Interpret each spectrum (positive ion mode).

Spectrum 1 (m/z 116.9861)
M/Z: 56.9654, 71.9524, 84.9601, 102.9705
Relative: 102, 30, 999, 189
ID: Reads as inorganic or metal-containing ion. Eluted at 24.2 min.

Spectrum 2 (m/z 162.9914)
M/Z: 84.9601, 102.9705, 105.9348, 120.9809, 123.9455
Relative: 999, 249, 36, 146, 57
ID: Reads as inorganic or metal-containing ion. Eluted at 24.4 min.

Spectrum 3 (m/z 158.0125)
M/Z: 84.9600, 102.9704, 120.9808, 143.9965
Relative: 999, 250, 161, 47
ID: Probably not a sample metabolite as such: calcium adduct ion, CaC4H8NO3+. Eluted at 24.5 min.

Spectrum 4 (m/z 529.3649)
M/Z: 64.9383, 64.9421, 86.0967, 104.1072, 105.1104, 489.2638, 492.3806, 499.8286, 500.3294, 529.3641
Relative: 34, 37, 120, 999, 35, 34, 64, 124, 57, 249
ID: By mass alone: 104.1072 C5H14NO+, 86.0967 C5H12N+. Often a marker: 104.1072 (choline); isomers are possible. Formula: undetermined. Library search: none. Eluted at 24.3 min.

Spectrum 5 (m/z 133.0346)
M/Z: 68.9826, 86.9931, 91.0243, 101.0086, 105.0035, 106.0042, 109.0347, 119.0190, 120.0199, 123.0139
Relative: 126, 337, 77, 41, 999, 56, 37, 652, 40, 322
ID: Probably not a sample metabolite as such: magnesium adduct ion, MgC3H9O4+. Eluted at 24.5 min.

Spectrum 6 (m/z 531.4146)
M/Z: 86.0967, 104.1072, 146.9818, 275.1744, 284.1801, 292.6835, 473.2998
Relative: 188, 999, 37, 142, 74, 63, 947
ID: By mass alone: 104.1072 C5H14NO+, 86.0967 C5H12N+. Often a marker: 104.1072 (choline); isomers are possible. Formula: undetermined. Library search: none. Eluted at 24.3 min.

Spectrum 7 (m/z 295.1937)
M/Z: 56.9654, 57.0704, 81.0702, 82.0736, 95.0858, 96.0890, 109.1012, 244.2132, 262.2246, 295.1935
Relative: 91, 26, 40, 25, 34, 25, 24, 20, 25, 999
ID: By mass alone: 109.1012 C8H13+, 95.0858 C7H11+, 81.0702 C6H9+, 57.0704 C4H9+. Formula: undetermined. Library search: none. Eluted at 24.2 min.

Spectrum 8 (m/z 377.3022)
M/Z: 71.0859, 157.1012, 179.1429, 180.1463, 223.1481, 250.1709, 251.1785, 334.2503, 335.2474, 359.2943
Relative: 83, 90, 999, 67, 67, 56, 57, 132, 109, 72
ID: By mass alone: 157.1012 C12H13+, 71.0859 C5H11+. Formula: undetermined. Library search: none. Eluted at 24.2 min.

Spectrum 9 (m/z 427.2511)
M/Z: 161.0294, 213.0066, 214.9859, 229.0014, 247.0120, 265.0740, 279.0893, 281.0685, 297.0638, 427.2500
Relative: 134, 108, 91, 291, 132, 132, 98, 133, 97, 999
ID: Formula: undetermined. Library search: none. Eluted at 24.5 min.

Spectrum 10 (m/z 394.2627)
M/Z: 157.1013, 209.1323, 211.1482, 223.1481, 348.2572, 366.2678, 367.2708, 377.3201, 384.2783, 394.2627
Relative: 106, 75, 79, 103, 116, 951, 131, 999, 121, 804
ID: Losses from the precursor: CO to 366.2678, CH2O2 to 348.2572. By mass alone: 157.1013 C12H13+. Formula: undetermined. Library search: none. Eluted at 24.4 min.

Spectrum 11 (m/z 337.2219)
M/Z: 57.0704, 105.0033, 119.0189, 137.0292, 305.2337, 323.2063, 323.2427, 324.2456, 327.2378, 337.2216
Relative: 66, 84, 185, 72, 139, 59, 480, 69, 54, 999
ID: By mass alone: 57.0704 C4H9+. Formula: undetermined. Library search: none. Eluted at 24.5 min.

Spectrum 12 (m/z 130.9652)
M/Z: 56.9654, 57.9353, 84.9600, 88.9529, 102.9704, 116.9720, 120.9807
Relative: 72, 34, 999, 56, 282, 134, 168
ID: Reads as inorganic or metal-containing ion. Eluted at 24.3 min.

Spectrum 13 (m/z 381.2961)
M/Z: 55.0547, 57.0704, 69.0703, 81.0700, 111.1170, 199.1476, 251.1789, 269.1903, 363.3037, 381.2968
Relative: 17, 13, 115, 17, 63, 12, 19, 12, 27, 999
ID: Tentative composition C21H42NaO4+. This ion alone may not settle the call. Eluted at 24.5 min.
Peak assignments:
55.0547: C4H7+
57.0704: C4H9+
69.0703: C5H9+
81.0700: C6H9+
111.1170: C8H15+
381.2968: C21H42NaO4+ precursor

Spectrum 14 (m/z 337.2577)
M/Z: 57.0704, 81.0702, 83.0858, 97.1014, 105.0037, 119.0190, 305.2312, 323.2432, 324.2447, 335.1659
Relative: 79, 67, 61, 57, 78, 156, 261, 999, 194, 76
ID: Losses from the precursor: CH4O to 305.2312. By mass alone: 97.1014 C7H13+, 83.0858 C6H11+, 81.0702 C6H9+, 57.0704 C4H9+. Formula candidates: C17H37O6+ (score 0.17, explains 51%). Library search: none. Eluted at 24.5 min.

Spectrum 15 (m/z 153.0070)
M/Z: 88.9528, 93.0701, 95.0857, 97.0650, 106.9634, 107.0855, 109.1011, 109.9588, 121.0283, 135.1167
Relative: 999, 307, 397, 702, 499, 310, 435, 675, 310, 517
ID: Formula: undetermined. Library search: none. Eluted at 24.3 min.

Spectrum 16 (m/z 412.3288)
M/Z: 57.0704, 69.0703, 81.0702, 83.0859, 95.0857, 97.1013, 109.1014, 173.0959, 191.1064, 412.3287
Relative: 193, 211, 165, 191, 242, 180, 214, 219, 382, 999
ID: Tentative composition C28H43O2+. What was isolated is the M+1 isotope of that ion. Eluted at 24.3 min.

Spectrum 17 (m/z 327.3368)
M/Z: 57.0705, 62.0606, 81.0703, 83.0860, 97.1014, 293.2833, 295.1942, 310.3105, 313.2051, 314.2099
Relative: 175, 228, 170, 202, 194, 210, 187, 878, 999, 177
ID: Tentative composition C20H43N2O+. Eluted at 24.4 min.
Peak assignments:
57.0705: C4H9+
62.0606: C2H8NO+
81.0703: C6H9+
83.0860: C6H11+
97.1014: C7H13+
310.3105: C20H40NO+ loss of NH3

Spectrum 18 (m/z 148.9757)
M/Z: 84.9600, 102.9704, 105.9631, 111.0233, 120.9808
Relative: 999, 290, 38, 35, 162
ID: Losses from the precursor: CO to 120.9808, CH2O2 to 102.9704, CH2O2 + H2O to 84.9600. Formula: undetermined. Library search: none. Eluted at 24.3 min.

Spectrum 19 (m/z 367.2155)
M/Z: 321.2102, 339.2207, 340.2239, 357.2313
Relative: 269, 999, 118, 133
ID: Losses from the precursor: CO to 339.2207, CH2O2 to 321.2102. Formula candidates: C17H35O6S+ (score 0.09, explains 53%). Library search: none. Eluted at 24.4 min.

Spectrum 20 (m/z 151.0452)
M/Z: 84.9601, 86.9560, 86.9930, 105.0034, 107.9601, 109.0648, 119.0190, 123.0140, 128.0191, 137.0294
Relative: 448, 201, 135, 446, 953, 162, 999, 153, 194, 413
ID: Losses from the precursor: C2H4 to 123.0140, CH4O to 119.0190, C2H6O to 105.0034. Formula: undetermined. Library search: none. Eluted at 24.4 min.

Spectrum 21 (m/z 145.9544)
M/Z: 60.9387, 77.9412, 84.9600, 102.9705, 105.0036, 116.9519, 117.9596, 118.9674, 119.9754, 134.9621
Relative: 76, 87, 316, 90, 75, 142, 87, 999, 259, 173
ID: Reads as inorganic or metal-containing ion. Eluted at 24.4 min.

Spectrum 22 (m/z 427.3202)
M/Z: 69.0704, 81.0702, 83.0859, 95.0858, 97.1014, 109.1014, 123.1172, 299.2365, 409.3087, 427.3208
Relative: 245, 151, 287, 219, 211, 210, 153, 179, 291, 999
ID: By mass alone: 123.1172 C9H15+, 109.1014 C8H13+, 97.1014 C7H13+, 95.0858 C7H11+, 83.0859 C6H11+, 81.0702 C6H9+, 69.0704 C5H9+. Formula: undetermined. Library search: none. Eluted at 24.3 min.

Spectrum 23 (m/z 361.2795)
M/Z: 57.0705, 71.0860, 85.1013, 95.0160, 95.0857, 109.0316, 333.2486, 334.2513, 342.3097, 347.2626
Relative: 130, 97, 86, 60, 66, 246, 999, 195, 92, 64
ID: Losses from the precursor: C2H4 to 333.2486. By mass alone: 95.0857 C7H11+, 85.1013 C6H13+, 71.0860 C5H11+, 57.0705 C4H9+. Formula: undetermined. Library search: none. Eluted at 24.2 min.

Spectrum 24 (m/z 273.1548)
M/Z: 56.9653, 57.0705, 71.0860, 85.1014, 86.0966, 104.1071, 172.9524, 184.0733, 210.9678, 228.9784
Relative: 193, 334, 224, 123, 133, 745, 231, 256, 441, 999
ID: By mass alone: 104.1071 C5H14NO+, 86.0966 C5H12N+, 71.0860 C5H11+, 57.0705 C4H9+. Often a marker: 104.1071 (choline); isomers are possible. Formula: undetermined. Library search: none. Eluted at 24.3 min.

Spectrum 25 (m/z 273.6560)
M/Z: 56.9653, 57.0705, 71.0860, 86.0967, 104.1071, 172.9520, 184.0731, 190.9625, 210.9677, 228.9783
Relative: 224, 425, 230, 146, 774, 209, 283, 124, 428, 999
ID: By mass alone: 71.0860 C5H11+, 57.0705 C4H9+. Formula: undetermined. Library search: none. Eluted at 24.3 min.

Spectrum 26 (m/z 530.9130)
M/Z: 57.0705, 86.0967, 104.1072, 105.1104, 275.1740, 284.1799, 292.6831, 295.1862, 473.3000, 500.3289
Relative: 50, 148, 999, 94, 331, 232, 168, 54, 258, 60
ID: By mass alone: 104.1072 C5H14NO+, 86.0967 C5H12N+, 57.0705 C4H9+. Often a marker: 104.1072 (choline); isomers are possible. Formula: undetermined. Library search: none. Eluted at 24.3 min.

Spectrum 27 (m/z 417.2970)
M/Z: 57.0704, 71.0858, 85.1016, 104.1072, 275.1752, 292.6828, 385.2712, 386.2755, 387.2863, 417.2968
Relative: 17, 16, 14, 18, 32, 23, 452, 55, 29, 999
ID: Likely formula C24H42O4 ([M+Na]+, ion C24H42NaO4+). Eluted at 24.3 min.
Peak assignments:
385.2712: C23H38NaO3+ loss of CH4O
387.2863: C23H40NaO3+ loss of CH2O
417.2968: C24H42NaO4+ precursor

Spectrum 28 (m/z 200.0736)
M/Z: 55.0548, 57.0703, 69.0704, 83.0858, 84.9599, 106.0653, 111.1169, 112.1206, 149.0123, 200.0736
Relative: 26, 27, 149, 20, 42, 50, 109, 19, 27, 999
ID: By mass alone: 106.0653 C7H8N+, 83.0858 C6H11+, 69.0704 C5H9+, 57.0703 C4H9+, 55.0548 C4H7+. Formula: undetermined. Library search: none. Eluted at 24.5 min.

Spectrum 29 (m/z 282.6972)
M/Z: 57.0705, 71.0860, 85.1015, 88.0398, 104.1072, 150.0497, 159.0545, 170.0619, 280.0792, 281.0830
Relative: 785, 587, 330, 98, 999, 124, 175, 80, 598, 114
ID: By mass alone: 71.0860 C5H11+, 57.0705 C4H9+. Formula: undetermined. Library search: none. Eluted at 24.3 min.

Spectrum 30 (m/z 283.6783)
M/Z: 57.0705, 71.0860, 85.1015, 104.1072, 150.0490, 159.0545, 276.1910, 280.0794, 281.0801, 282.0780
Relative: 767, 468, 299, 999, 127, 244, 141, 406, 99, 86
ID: By mass alone: 71.0860 C5H11+, 57.0705 C4H9+. Formula: undetermined. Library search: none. Eluted at 24.3 min.

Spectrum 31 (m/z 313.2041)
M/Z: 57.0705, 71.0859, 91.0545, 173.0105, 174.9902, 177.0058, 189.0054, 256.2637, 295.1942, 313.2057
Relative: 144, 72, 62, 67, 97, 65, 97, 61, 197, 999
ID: Losses from the precursor: H2O to 295.1942. By mass alone: 91.0545 C7H7+, 71.0859 C5H11+, 57.0705 C4H9+. Often a marker: 91.0545 (benzyl or tropylium); isomers are possible. Formula: undetermined. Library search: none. Eluted at 24.2 min.

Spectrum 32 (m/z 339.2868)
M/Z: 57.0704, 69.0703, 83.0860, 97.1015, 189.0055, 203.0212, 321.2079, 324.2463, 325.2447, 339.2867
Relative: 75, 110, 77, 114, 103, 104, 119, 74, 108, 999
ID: Tentative composition C19H40NaO3+. This ion alone may not settle the call. Eluted at 24.4 min.
Peak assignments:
57.0704: C4H9+
69.0703: C5H9+
83.0860: C6H11+
97.1015: C7H13+
339.2867: C19H40NaO3+ precursor

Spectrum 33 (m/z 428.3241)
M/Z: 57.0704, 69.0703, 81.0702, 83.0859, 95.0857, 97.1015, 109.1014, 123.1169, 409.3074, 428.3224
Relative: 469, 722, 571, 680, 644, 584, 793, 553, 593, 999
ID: Ion formula C28H43O3+; adduct and structure open. What was isolated is the M+1 isotope of that ion. Eluted at 24.4 min.

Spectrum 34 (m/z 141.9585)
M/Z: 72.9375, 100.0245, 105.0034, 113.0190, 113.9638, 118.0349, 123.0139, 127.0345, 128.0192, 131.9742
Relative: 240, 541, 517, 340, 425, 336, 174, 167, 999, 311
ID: Probably not a sample metabolite as such: iron adduct ion, FeC3H4NO2+. Eluted at 24.3 min.

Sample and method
Species: Pavona decussata
Mass spectrometer: ThermoTM Q-ExactiveTM mass spectrometer
Preparation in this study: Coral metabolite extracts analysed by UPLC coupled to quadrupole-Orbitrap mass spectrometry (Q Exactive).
This injection: material: coral
Dataset: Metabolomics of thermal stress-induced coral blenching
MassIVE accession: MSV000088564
